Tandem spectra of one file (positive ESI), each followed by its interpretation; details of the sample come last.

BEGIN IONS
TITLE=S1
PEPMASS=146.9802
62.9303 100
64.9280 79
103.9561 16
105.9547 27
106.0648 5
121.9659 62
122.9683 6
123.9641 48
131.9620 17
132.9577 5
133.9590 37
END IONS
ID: Reads as inorganic or metal-containing ion. tR 12.8 min.

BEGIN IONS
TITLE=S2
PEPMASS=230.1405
84.9584 25
107.0610 33 C6H7N2+ (C6H9N3 lost)
112.8994 15
124.0874 64 C6H10N3+ (C6H6N2 lost)
128.8950 9
140.9136 6
148.0874 21 C8H10N3+ (C4H6N2 lost)
149.0815 31 C7H9N4+ (C5H7N lost)
149.9413 8
156.8899 16
158.9272 11
160.9241 9
164.9158 8
172.0860 7 C10H10N3+ (C2H6N2 lost)
174.8998 14
189.1144 8 C10H13N4+ (C2H3N lost)
192.9108 12
230.1396 100 precursor
END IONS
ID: Tentative composition C12H16N5+. This scan alone may not settle the call. tR 13.3 min.

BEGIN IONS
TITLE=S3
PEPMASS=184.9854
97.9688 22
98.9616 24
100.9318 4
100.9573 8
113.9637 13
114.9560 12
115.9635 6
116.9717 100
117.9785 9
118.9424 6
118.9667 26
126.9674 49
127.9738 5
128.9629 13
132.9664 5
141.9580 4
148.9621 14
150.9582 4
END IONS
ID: Reads as inorganic or metal-containing ion. tR 13.2 min.

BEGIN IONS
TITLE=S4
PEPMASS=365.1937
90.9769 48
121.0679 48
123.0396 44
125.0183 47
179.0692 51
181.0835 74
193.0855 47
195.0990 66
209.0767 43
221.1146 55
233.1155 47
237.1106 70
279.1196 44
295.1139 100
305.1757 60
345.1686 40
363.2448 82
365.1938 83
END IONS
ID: Tentative composition C18H30NaO6+. tR 12.5 min.

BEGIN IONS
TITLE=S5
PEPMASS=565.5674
281.2960 19 C18H37N2+
282.2797 100 C18H36NO+
283.2832 19
284.2883 2
299.3071 19 C18H39N2O+
300.3118 4
309.3286 14
310.3111 94 C20H40NO+
311.3147 20
312.3219 2
327.3379 18 C20H43N2O+
328.3394 5
563.3793 3
565.5693 6 precursor
END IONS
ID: [M+H]+ of C36H72N2O2; a weak lead is N-[2-(hexadecanoylamino)ethyl]octadecanamide, CCCCCCCCCCCCCCCCCC(=O)NCCNC(=O)CCCCCCCCCCCCCCC or something close to it. tR 13.1 min.
Ranked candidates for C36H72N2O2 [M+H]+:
- N-[2-(hexadecanoylamino)ethyl]octadecanamide, CCCCCCCCCCCCCCCCCC(=O)NCCNC(=O)CCCCCCCCCCCCCCC: 0.43
- none of these: 0.57

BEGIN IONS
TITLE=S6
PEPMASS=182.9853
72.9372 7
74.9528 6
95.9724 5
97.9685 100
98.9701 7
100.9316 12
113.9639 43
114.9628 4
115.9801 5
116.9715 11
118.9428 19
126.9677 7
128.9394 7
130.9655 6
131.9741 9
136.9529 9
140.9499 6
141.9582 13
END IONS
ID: Reads as inorganic or metal-containing ion. tR 13.4 min.

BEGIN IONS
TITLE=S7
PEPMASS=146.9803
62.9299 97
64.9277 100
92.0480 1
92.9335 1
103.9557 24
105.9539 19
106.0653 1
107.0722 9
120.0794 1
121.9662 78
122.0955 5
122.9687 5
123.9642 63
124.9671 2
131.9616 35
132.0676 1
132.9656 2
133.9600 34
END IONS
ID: Reads as inorganic or metal-containing ion. tR 13.2 min.

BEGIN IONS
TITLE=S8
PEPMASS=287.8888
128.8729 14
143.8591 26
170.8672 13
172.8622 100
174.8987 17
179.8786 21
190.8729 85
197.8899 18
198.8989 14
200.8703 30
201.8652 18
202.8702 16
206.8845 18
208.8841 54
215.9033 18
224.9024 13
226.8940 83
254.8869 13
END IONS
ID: Reads as inorganic or metal-containing ion. tR 13.4 min.

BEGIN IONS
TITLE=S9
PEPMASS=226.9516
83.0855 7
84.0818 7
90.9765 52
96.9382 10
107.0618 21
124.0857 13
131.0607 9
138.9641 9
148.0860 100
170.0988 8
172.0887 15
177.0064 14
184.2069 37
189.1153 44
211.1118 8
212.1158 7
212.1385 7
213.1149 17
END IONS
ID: Reads as inorganic or metal-containing ion. This scan alone may not settle the call. tR 13.2 min.

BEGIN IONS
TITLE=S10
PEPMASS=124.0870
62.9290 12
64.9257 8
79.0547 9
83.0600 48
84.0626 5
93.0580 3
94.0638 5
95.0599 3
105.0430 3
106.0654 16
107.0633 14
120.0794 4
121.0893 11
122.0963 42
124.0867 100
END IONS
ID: Ion formula C6H10N3+; adduct and structure open. tR 13.2 min.

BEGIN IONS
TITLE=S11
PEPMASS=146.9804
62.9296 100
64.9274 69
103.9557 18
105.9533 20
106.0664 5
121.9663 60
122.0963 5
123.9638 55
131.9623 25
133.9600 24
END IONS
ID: Reads as inorganic or metal-containing ion. tR 12.2 min.

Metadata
Acquired on: maXis
Sample metadata: blank injection
Method: C18 RP-UPLC, Bruker maXis Impact QTOF
Extract: ethanol
Material: food
Project: ONR - Human Diet - QTOF
Keywords: food
Accession: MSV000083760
